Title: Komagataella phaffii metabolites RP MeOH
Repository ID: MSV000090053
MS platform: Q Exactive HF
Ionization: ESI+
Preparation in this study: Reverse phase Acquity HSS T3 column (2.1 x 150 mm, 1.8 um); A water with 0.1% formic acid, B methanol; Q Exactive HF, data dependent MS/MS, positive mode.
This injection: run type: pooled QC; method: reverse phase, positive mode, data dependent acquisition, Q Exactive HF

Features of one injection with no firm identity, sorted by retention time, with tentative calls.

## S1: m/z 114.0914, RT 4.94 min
[55.0545, 44] <C4H7+ loss of C2H5NO>,[56.0497, 283] <C3H6N+ loss of C3H6O>,[57.0336, 52] <C3H5O+ loss of C3H7N>,[60.0446, 182] <C2H6NO+ loss of C4H6>,[70.0652, 999] <C4H8N+ loss of C2H4O>,[71.0491, 293] <C4H7O+ loss of C2H5N>,[71.0858, 69] <C5H11+ loss of HNCO>,[72.0444, 167] <C3H6NO+ loss of C3H6>,[74.0601, 255] <C3H8NO+ loss of C3H4>,[74.0964, 363],[81.0699, 84],[84.0445, 592] <C4H6NO+ loss of C2H6>,[85.0283, 112],[88.0758, 185] <C4H10NO+ loss of C2H2>,[98.0600, 107] <C5H8NO+ loss of CH4>,[98.0964, 90],[99.0440, 132]
Assignment: Ion C6H12NO+, likely [M+H]+ of C6H11NO; structure open. Confidence 0.81.

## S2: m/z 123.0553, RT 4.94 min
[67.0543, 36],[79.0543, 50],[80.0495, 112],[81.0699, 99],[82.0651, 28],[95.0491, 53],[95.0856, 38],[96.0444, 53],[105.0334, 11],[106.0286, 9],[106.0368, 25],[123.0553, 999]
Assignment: Ion C6H7N2O+, likely [M+H]+ of C6H6N2O; structure open.

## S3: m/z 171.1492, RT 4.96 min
[55.0545, 92] <C4H7+>,[57.0337, 32] <C3H5O+>,[57.0701, 87] <C4H9+>,[67.0543, 38] <C5H7+>,[69.0700, 90] <C5H9+>,[71.0493, 62] <C4H7O+>,[72.0445, 429] <C3H6NO+ loss of C6H13N>,[73.0284, 46],[79.0542, 50] <C6H7+ loss of C3H12N2O>,[81.0699, 38] <C6H9+ loss of C3H10N2O>,[83.0492, 56] <C5H7O+ loss of C4H12N2>,[83.0856, 176] <C6H11+ loss of C3H8N2O>,[89.0710, 600] <C3H9N2O+ loss of C6H10>,[93.0700, 107] <C7H9+ loss of C2H10N2O>,[95.0491, 32],[95.0856, 37] <C7H11+ loss of C2H8N2O>,[97.0648, 55] <C6H9O+ loss of C3H10N2>,[99.0440, 51],[107.0855, 139] <C8H11+ loss of CH8N2O>,[109.1012, 38] <C8H13+ loss of CH6N2O>,[111.0441, 78],[111.0805, 102] <C7H11O+ loss of C2H8N2>,[125.0962, 205] <C8H13O+ loss of CH6N2>,[135.0804, 81],[135.1168, 36],[153.0912, 188],[157.0180, 108],[171.1492, 999] <precursor>
Assignment: [M+H]+ of C9H18N2O; best candidate, uncertain: 3-Cyclohexyl-1,1-dimethylurea, CN(C)C(=O)NC1CCCCC1. Confidence 0.52.
Possible structures for C9H18N2O [M+H]+ (probability): 3-Cyclohexyl-1,1-dimethylurea, CN(C)C(=O)NC1CCCCC1 (0.52) | other (0.48)

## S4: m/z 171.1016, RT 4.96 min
[55.0545, 155] <C4H7+>,[57.0338, 70] <C3H5O+>,[57.0702, 103] <C4H9+>,[69.0700, 139] <C5H9+>,[71.0492, 73] <C4H7O+>,[72.0445, 778],[73.0284, 54] <C3H5O2+ loss of C6H10O>,[79.0543, 88] <C6H7+ loss of C3H8O3>,[81.0699, 73] <C6H9+ loss of C3H6O3>,[83.0493, 100] <C5H7O+ loss of C4H8O2>,[83.0856, 267] <C6H11+ loss of C3H4O3>,[89.0710, 999],[93.0700, 197] <C7H9+ loss of C2H6O3>,[95.0492, 50] <C6H7O+ loss of C3H8O2>,[95.0857, 61] <C7H11+ loss of C2H4O3>,[97.0648, 101] <C6H9O+ loss of C3H6O2>,[99.0441, 60] <C5H7O2+ loss of C4H8O>,[107.0855, 260] <C8H11+ loss of CH2O2 + H2O>,[109.1012, 77] <C8H13+ loss of CH2O3>,[111.0440, 124] <C6H7O2+ loss of C3H8O>,[111.0805, 179] <C7H11O+ loss of C2H4O2>,[125.0961, 261] <C8H13O+ loss of CH2O2>,[135.0804, 120] <C9H11O+ loss of 2 H2O>,[135.1169, 73],[153.0910, 312] <C9H13O2+ loss of H2O>,[153.1277, 53],[157.0180, 121],[171.1013, 102] <precursor>
Assignment: Ion C9H15O3+, likely [M+H]+ of C9H14O3; structure open. Confidence 0.82.

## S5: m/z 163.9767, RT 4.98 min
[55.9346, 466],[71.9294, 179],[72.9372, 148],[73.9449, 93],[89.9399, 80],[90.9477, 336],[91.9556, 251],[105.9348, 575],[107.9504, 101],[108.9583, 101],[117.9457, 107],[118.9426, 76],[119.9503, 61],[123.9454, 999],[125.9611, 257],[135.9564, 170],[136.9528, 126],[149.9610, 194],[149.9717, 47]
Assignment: Likely inorganic or metal-containing ion. Confidence 0.80.

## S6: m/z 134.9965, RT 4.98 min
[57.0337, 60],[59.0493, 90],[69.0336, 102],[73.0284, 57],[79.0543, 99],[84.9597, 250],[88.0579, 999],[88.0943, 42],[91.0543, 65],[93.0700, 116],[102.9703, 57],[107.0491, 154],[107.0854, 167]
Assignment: Fragments with one fitting formula: 73.0284 C3H5O2+.

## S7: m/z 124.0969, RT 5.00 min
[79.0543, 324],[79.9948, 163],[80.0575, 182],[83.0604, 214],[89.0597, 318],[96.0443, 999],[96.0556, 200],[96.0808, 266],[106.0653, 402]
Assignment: Precursor loses H2O + NH3 to 89.0597.

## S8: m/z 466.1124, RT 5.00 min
[84.0444, 139] <C4H6NO+>,[113.0234, 104] <C5H5O3+>,[116.0164, 152] <C4H6NOS+>,[144.0116, 116] <C5H6NO2S+>,[154.0322, 110] <C7H8NOS+>,[155.0162, 340] <C7H7O2S+>,[156.0198, 235],[162.0220, 385] <C5H8NO3S+>,[163.0256, 165],[170.0271, 79] <C7H8NO2S+>,[180.9955, 155] <C8H5O3S+>,[181.9990, 129],[198.0218, 118] <C8H8NO3S+>,[199.0257, 113],[216.0326, 354] <C8H10NO4S+>,[217.0362, 294],[231.0430, 83] <C8H11N2O4S+>,[234.0432, 219] <C8H12NO5S+>,[235.0466, 155] <C11H9NO5+•>,[255.0432, 81] <C10H11N2O4S+>,[256.0470, 121] <C13H8N2O4+•>,[273.0533, 77] <C10H13N2O5S+>,[274.0571, 148],[319.0595, 440] <C11H15N2O7S+>,[320.0626, 999],[337.0697, 224] <C11H17N2O8S+>,[338.0732, 524],[392.0839, 374]
Assignment: Ion C16H24N3O11S+, likely [M+H]+ of C16H23N3O11S; structure open. Class: Carboxylic acids and derivatives. A better scan would help confirm this. Confidence 0.79.

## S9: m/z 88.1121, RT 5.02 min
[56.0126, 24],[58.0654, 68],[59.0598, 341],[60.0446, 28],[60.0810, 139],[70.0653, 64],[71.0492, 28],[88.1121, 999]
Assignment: Ion C5H14N+, likely [M+H]+ of C5H13N; structure open.

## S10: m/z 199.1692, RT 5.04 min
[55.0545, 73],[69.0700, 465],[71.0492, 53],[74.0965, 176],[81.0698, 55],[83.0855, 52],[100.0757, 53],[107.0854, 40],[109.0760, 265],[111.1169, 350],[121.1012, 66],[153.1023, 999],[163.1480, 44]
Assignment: The ion is C12H23O2+.

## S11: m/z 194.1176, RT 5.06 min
[58.0654, 111] <C3H8N+>,[107.0491, 24] <C7H7O+ loss of C4H9NO>,[135.0441, 485] <C8H7O2+ loss of C3H9N>,[194.1177, 999] <precursor>
Assignment: [M]+ of C11H16NO2; best candidate, uncertain: (4-carboxyphenyl)methyl-trimethylazanium, C[N+](C)(C)Cc1ccc(C(=O)O)cc1. Confidence 0.58.
Possible structures for C11H16NO2 [M]+ (probability): (4-carboxyphenyl)methyl-trimethylazanium, C[N+](C)(C)Cc1ccc(C(=O)O)cc1 (0.58) | (3-carboxyphenyl)methyl-trimethylazanium, C[N+](C)(C)Cc1cccc(C(=O)O)c1 (0.06) | other (0.36)

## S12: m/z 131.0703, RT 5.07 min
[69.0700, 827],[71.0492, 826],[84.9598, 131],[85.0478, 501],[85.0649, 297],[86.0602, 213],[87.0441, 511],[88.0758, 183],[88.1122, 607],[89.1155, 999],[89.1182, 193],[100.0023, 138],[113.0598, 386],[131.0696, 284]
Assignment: The ion is C6H11O3+.

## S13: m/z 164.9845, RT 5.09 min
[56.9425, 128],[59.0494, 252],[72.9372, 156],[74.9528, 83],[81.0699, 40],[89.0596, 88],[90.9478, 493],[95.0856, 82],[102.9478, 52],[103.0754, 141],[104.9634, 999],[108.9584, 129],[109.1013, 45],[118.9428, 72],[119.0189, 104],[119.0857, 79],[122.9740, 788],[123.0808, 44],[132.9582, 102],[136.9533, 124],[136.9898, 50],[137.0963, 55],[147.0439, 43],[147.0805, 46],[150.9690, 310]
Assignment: Likely iron adduct ion: FeC3H9O4+. Confidence 0.97.

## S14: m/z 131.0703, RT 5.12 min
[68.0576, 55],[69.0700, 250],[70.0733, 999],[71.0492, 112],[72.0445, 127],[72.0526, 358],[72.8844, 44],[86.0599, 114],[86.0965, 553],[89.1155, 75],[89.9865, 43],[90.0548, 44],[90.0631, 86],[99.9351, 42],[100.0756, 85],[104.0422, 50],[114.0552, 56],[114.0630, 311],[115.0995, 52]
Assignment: Precursor loses C2H4O2 to 71.0492. Fragments with one fitting formula: 86.0599 C4H8NO+, 72.0445 C3H6NO+, 71.0492 C4H7O+, 69.0700 C5H9+.

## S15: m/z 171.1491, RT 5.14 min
[55.0545, 58] <C4H7+>,[57.0701, 61] <C4H9+>,[67.0543, 29] <C5H7+>,[69.0699, 64] <C5H9+>,[71.0492, 40] <C4H7O+>,[72.0444, 399] <C3H6NO+ loss of C6H13N>,[73.0284, 50],[79.0541, 33] <C6H7+ loss of C3H12N2O>,[81.0698, 33] <C6H9+ loss of C3H10N2O>,[83.0491, 56] <C5H7O+ loss of C4H12N2>,[83.0855, 144] <C6H11+ loss of C3H8N2O>,[89.0709, 573] <C3H9N2O+ loss of C6H10>,[93.0700, 88] <C7H9+ loss of C2H10N2O>,[95.0493, 38],[95.0855, 39] <C7H11+ loss of C2H8N2O>,[97.0649, 51] <C6H9O+ loss of C3H10N2>,[99.0440, 49],[107.0856, 113] <C8H11+ loss of CH8N2O>,[109.0649, 35],[109.1013, 44] <C8H13+ loss of CH6N2O>,[111.0441, 82],[111.0804, 87] <C7H11O+ loss of C2H8N2>,[125.0961, 155] <C8H13O+ loss of CH6N2>,[135.0804, 51],[135.1168, 28],[153.0910, 159],[157.0180, 76],[171.1493, 999] <precursor>
Assignment: [M+H]+ of C9H18N2O; best candidate, uncertain: 3-Cyclohexyl-1,1-dimethylurea, CN(C)C(=O)NC1CCCCC1. A better scan would help confirm this. Confidence 0.52.
Possible structures for C9H18N2O [M+H]+ (probability): 3-Cyclohexyl-1,1-dimethylurea, CN(C)C(=O)NC1CCCCC1 (0.52) | N,N,4,4,6-pentamethyl-5,6-dihydro-1,3-oxazin-2-amine, CC1CC(C)(C)N=C(N(C)C)O1 (0.03) | other (0.45)

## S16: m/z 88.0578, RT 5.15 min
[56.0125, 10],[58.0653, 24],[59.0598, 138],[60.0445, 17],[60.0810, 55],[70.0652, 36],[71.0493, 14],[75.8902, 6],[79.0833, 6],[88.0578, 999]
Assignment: Unassigned.

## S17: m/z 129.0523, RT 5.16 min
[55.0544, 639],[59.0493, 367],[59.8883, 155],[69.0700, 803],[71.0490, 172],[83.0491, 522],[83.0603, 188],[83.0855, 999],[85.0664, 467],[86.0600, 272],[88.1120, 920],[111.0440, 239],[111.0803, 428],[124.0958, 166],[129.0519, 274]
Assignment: Ion formula probably C4H10NaO3+. This ion alone may not settle the call.

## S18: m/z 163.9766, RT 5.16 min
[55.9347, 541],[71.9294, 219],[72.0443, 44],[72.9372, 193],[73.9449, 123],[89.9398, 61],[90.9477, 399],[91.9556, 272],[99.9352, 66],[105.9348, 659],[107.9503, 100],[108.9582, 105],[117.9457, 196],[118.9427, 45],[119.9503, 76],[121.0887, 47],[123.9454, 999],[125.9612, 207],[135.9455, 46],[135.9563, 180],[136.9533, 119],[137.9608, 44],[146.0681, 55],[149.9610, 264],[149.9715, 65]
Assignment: Likely inorganic or metal-containing ion. Confidence 0.80.

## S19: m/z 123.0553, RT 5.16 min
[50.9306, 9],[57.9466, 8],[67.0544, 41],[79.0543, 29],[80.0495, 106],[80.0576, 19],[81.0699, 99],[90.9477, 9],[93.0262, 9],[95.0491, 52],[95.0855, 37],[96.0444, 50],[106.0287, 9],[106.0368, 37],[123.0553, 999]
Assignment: Ion C6H7N2O+, likely [M+H]+ of C6H6N2O; structure open.
